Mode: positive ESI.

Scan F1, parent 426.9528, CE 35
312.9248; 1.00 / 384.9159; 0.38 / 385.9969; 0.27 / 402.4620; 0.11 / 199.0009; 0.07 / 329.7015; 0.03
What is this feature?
Likely inorganic or metal-containing ion. A better scan would help confirm this. Confidence 0.78. Retention time: 9.7 min.

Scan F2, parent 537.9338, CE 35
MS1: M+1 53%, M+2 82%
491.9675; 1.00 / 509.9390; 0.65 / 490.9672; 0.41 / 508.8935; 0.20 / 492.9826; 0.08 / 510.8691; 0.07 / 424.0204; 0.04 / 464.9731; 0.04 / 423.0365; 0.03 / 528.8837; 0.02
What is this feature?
Likely inorganic or metal-containing ion. Confidence 0.65. Retention time: 9.7 min.

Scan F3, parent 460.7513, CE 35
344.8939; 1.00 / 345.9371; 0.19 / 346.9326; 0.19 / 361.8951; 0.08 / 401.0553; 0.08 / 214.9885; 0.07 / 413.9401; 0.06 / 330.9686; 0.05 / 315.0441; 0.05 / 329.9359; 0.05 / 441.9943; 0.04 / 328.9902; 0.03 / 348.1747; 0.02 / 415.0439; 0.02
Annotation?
Likely inorganic or metal-containing ion. Confidence 0.65. Retention time: 9.8 min.

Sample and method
Listed for the study as a whole: Petroselinum crispum, blank sample
MS platform: LTQ-FT (Thermo Fisher Scientific)
This injection: tissue: shoot; treatment: cultivation shelf grown; organism: Petroselinum crispum
Dataset: LC-MS analysis of parsley
